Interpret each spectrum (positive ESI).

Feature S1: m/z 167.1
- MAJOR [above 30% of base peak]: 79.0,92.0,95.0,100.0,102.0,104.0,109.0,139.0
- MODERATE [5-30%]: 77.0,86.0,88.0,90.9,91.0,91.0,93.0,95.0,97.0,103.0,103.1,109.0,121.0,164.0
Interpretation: Best ion formula, uncertain: C9H11O3+. This scan alone may not settle the call. Retention 2.0 min.

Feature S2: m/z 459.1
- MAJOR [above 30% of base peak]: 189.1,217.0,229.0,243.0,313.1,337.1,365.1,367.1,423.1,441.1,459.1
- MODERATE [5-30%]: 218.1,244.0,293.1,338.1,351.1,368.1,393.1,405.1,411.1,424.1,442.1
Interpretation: Best ion formula, uncertain: C23H23O10+. (p = 0.57). Retention 2.4 min.

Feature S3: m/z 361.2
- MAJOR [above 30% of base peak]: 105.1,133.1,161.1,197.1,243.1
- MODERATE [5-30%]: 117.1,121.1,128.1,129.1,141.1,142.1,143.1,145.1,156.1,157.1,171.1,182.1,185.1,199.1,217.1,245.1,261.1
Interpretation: Tentatively C=C1C(=O)OC2CC(C)=CC(=O)C=C(C)C(OC(=O)C(C)=CC)C(O)C12 (C20H24O6, [M+H]+). Class: Prenol lipids. (p = 0.70). Retention 3.0 min.
Chance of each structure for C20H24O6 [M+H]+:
- 0.70 C=C1C(=O)OC2CC(C)=CC(=O)C=C(C)C(OC(=O)C(C)=CC)C(O)C12
- 0.16 C=C1C(=O)OC2C(OC(=O)C(C)=CC)C(C)=CC(=O)C=C(C)CC(O)C12
- 0.14 none of these

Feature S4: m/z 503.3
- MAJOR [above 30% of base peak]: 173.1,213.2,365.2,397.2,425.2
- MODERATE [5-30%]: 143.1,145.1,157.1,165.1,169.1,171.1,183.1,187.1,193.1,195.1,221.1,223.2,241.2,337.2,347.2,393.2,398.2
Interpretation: Best ion formula, uncertain: C28H39O8+. (p = 0.51). Retention 3.1 min.

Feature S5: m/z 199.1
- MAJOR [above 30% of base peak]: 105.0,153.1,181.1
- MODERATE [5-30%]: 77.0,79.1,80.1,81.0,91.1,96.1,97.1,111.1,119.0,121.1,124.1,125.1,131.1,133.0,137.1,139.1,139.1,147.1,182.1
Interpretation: Likely formula C11H18O3 ([M+H]+, ion C11H19O3+). (p = 0.76). Retention 3.2 min.

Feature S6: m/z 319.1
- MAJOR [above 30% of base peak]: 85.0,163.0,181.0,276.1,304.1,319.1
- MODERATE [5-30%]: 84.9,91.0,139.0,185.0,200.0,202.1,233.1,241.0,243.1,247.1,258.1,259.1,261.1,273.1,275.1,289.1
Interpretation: Ion formula C20H15O4+; adduct and structure open. Retention 3.9 min.

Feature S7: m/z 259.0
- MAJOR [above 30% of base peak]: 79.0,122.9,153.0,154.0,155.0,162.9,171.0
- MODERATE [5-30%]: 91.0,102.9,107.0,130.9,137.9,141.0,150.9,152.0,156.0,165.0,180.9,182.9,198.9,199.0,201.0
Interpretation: Likely inorganic or metal-containing ion. (p = 0.80). Retention 6.9 min.

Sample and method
MS platform: Maxis II HD Bruker q-TOF
Run type: standard
Dataset: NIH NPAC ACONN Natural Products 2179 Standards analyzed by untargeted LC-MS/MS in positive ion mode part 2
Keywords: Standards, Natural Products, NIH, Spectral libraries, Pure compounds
